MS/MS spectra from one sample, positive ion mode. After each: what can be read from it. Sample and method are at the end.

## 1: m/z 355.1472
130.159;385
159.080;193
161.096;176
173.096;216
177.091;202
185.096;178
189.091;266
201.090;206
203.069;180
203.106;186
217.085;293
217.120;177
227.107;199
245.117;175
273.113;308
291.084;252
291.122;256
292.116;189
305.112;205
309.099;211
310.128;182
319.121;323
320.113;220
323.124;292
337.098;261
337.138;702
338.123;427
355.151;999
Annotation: Reads as calcium adduct ion (CaC13H31O6S+). This scan alone may not settle the call. RT 155 s.

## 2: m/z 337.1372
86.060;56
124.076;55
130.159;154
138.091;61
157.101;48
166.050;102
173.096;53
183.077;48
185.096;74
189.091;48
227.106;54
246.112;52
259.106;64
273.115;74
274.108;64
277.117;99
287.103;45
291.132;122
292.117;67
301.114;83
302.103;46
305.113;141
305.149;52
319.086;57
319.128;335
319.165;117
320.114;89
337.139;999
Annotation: Precursor loses H2O to 319.128, CH2O2 to 291.132, C2H4O2 to 277.117. Low-mass fragments fit 157.101 C12H13+, 138.091 C8H12NO+, 130.159 C8H20N+, 124.076 C7H10NO+, 86.060 C4H8NO+. No confident formula. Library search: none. RT 156 s.

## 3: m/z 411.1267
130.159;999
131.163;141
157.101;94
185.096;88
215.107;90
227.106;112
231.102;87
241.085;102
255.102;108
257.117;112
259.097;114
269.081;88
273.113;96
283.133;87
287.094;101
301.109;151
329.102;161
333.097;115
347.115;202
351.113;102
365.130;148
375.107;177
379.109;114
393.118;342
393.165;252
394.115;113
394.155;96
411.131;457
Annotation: Ion formula probably C19H23O10+. This scan alone may not settle the call. RT 156 s.

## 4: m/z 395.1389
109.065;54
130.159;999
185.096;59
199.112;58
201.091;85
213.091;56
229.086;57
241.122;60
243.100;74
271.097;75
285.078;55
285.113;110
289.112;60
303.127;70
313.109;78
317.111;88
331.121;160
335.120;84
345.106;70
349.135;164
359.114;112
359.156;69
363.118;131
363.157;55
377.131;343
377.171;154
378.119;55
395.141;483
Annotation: Low-mass fragments fit 130.159 C8H20N+, 109.065 C7H9O+. No confident formula. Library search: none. RT 157 s.

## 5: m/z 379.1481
95.085;163 C7H11+
107.085;76 C8H11+
123.080;93 C8H11O+
130.159;178
199.112;61 C14H15O+
203.107;62 C13H15O2+
213.091;73 C14H13O2+
225.091;59 C15H13O2+
227.106;79 C15H15O2+
241.086;64 C15H13O3+
269.117;78 C17H17O3+
273.114;64
287.129;92 C17H19O4+ loss of CH4N2O3
297.113;69
301.113;79
305.112;61
315.125;139
317.148;73
319.128;73
333.103;78
333.142;136
343.123;118
347.125;139 C17H19N2O6+ loss of CH4O
361.096;125
361.138;380 C18H21N2O6+ loss of H2O
361.177;135
362.126;82
379.148;999 precursor
Annotation: Ion formula probably C18H23N2O7+. This scan alone may not settle the call. RT 157 s.

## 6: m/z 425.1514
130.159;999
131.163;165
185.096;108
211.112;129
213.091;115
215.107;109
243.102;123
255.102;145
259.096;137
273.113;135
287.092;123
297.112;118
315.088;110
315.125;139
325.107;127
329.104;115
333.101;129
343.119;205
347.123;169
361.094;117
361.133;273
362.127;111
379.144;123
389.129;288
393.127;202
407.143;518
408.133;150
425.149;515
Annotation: Reads as metal adduct ion. RT 157 s.

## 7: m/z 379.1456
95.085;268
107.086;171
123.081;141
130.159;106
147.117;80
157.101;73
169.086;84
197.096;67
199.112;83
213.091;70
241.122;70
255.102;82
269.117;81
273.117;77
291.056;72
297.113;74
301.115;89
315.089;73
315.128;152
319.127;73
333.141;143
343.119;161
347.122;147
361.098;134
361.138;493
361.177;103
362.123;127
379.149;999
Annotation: Low-mass fragments fit 169.086 C9H13O3+, 157.101 C12H13+, 147.117 C11H15+, 130.159 C8H20N+, 123.081 C8H11O+, 107.086 C8H11+, 95.085 C7H11+. No confident formula. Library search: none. RT 158 s.

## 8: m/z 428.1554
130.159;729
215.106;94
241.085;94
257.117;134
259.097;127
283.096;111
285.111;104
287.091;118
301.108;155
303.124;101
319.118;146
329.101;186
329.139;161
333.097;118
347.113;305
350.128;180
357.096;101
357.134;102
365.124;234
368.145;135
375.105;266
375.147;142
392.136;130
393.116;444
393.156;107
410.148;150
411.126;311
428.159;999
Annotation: Low-mass fragments fit 130.159 C8H20N+. No confident formula. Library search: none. RT 158 s.

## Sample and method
Source given for the study: environmental samples
Instrument: Q Exactive
Run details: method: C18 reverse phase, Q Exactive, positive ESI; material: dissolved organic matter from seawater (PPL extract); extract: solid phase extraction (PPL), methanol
Project: Lab ETNP 2017 and 2018
Repository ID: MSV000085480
